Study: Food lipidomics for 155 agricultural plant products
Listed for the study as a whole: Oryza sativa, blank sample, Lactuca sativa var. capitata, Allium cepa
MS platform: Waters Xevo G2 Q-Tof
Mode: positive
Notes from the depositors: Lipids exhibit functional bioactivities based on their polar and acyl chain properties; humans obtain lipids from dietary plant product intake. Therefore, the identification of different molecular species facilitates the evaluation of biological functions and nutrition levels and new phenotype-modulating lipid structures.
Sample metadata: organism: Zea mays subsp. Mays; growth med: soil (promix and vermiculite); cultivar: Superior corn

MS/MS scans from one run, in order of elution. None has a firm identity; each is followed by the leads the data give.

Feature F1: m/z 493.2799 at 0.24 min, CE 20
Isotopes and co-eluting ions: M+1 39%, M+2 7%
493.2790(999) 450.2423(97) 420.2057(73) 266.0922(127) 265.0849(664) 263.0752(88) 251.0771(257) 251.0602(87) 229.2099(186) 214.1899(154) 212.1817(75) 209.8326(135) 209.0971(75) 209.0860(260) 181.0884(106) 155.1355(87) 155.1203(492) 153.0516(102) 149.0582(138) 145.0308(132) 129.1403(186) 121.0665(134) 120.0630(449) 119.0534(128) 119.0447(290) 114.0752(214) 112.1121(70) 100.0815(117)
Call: Best ion formula, uncertain: C28H37N4O4+. The call may need more than this one scan.

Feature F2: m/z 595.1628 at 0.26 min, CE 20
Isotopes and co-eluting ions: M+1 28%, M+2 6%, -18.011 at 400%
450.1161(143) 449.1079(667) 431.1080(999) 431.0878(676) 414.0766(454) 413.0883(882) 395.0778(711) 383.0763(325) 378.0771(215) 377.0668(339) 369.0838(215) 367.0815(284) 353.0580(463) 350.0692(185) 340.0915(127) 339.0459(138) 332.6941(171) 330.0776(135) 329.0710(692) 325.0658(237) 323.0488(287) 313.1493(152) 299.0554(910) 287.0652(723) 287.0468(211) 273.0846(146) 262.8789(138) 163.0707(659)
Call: The ion is C27H31O15+.

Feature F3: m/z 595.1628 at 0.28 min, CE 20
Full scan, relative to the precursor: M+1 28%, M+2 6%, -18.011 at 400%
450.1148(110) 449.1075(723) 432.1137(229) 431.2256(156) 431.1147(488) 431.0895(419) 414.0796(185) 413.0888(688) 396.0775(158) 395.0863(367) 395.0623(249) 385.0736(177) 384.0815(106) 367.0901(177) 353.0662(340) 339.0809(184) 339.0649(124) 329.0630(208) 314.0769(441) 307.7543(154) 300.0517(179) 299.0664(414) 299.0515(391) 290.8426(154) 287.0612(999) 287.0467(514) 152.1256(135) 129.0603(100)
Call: The ion is C27H31O15+. This scan alone may not settle the call.

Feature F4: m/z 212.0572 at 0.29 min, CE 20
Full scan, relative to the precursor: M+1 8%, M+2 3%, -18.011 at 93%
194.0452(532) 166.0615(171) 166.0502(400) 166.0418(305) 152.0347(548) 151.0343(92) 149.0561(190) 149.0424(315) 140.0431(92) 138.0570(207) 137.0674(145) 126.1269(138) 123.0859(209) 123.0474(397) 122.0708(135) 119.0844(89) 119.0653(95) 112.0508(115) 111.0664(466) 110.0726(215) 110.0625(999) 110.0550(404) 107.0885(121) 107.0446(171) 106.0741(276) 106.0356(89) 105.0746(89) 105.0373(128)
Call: Mass differences fit C2H2O3 to 138.0570. By mass alone: 122.0708 C6H8N3+. Formula: undetermined. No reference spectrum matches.

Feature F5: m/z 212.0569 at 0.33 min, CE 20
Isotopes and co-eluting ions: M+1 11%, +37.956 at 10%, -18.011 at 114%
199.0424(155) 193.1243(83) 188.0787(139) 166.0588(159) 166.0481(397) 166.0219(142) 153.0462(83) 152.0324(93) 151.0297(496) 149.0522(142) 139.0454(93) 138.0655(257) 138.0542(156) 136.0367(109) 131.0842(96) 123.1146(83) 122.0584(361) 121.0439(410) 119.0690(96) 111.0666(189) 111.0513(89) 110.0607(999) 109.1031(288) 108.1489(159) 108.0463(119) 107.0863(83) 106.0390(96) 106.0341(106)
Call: By mass alone: 138.0655 C6H8N3O+, 110.0607 C6H8NO+. Formula: undetermined. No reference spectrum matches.

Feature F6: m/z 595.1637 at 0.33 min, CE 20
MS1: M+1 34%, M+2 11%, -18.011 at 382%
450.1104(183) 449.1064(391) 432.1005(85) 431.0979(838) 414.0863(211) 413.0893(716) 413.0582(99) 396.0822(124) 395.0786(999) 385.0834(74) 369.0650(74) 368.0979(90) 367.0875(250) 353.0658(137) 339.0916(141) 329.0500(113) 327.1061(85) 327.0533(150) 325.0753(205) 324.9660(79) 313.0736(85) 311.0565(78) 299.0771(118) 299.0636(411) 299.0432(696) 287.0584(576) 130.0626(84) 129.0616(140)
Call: The ion is C27H31O15+.

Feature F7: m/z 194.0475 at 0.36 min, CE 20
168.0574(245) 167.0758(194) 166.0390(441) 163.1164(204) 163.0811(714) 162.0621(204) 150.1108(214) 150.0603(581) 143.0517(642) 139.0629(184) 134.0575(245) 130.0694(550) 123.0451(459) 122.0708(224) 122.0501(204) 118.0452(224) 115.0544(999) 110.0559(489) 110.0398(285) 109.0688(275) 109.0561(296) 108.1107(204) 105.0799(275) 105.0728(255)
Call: By mass alone: 115.0544 C9H7+. Formula: undetermined. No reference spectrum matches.

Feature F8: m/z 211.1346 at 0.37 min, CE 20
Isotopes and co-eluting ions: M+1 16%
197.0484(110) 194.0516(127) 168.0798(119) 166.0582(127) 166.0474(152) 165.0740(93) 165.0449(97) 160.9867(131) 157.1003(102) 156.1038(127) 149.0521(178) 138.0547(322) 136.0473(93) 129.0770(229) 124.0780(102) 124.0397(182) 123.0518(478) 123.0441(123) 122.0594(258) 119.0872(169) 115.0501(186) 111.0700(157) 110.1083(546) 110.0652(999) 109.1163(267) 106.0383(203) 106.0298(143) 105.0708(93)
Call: By mass alone: 157.1003 C12H13+, 105.0708 C8H9+. Formula: undetermined. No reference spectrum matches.

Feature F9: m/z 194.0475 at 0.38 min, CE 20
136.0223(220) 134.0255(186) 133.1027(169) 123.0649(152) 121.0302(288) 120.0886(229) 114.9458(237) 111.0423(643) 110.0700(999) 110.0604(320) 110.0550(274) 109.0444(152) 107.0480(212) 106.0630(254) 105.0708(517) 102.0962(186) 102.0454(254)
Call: By mass alone: 105.0708 C8H9+. Formula: undetermined. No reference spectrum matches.

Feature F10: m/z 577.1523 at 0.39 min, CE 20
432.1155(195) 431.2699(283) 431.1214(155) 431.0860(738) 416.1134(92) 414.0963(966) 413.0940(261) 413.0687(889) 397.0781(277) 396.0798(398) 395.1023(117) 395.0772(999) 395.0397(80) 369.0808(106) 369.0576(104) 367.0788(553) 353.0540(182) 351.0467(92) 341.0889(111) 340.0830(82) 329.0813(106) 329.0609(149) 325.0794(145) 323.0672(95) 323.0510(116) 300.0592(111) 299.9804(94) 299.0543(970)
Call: Best ion formula, uncertain: C27H29O14+. This scan alone may not settle the call.

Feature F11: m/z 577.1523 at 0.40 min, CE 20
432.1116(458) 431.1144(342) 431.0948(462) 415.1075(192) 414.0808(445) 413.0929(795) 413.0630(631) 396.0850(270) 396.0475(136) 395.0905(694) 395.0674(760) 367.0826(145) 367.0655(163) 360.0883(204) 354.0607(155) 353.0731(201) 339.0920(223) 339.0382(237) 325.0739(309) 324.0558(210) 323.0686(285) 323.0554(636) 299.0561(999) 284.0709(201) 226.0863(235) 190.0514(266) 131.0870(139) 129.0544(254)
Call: Best ion formula, uncertain: C27H29O14+. Class: Flavonoids. (p = 0.81).
Annotated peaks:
  129.0544 = C6H9O3+
  299.0561 = C16H11O6+
  323.0554 = C18H11O6+
  339.0920 = C12H19O11+
  353.0731 = C12H17O12+
  367.0655 = C16H15O10+
  367.0826 = C20H15O7+
  395.0905 = C25H15O5+ (C2H14O9 lost)
  396.0475 = C20H12O9+•
  396.0850 = C21H16O8+•
  413.0929 = C14H21O14+ (C13H8 lost)
  414.0808 = C17H18O12+•
  431.0948 = C21H19O10+ (C6H10O4 lost)
  431.1144 = C25H19O7+ (C2H10O7 lost)

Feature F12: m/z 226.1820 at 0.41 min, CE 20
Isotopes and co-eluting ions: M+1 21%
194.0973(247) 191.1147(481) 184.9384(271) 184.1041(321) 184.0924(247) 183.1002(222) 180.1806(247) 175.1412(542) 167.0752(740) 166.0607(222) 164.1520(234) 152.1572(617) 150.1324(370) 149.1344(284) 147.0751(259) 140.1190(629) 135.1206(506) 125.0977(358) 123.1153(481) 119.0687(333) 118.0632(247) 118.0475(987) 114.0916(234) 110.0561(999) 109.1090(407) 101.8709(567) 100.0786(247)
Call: Mass differences fit C3H9NO2 to 135.1206. By mass alone: 114.0916 C6H12NO+. Formula: undetermined. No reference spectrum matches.

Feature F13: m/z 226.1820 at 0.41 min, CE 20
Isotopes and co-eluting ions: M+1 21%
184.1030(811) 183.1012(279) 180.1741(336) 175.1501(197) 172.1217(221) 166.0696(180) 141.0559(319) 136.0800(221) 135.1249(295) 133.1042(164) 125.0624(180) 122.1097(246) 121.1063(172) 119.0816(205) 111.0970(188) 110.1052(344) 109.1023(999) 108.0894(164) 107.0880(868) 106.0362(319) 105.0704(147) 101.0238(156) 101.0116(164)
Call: Formula: undetermined. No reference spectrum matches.

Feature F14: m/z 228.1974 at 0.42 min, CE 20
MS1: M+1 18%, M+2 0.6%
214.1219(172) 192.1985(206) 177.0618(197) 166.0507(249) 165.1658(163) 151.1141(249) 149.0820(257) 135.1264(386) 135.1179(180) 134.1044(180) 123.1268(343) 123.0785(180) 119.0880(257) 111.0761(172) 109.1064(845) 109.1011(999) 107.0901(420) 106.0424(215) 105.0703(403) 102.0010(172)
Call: By mass alone: 109.1011 C8H13+. Formula: undetermined. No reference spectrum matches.

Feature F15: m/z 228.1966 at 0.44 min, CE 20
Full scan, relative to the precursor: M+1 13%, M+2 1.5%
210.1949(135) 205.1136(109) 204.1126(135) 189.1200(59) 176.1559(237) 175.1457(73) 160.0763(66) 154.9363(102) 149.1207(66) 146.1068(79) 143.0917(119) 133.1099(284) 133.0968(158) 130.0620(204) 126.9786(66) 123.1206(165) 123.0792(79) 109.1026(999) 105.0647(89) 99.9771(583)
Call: The ion is C13H26NO2+. This scan alone may not settle the call. Much of the strong signal is not assigned to this ion.

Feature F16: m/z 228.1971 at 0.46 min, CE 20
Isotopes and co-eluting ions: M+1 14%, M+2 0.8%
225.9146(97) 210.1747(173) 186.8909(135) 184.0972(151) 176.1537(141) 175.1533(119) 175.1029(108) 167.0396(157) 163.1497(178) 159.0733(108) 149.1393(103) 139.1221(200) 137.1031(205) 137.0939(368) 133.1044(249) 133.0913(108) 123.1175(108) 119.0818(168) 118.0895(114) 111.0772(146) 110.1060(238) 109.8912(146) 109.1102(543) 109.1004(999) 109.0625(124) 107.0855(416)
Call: By mass alone: 123.1175 C9H15+. Formula: undetermined. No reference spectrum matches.

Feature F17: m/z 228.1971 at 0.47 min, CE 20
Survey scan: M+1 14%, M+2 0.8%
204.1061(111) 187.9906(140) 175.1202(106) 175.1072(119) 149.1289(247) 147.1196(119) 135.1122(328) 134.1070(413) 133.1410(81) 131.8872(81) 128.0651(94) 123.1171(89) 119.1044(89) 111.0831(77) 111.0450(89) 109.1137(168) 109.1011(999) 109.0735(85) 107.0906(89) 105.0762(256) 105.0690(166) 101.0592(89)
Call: By mass alone: 123.1171 C9H15+, 109.1011 C8H13+. Formula: undetermined. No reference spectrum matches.

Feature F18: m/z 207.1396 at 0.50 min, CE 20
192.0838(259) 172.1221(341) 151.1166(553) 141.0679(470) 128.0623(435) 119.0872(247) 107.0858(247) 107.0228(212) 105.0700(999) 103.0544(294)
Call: By mass alone: 107.0858 C8H11+, 105.0700 C8H9+, 103.0544 C8H7+. Formula: undetermined. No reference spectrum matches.

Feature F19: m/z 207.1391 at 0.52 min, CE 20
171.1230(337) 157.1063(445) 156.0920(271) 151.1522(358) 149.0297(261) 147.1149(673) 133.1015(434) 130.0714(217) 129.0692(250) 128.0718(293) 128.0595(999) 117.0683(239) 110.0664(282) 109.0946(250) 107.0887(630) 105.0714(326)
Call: By mass alone: 133.1015 C10H13+. Formula: undetermined. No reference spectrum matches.
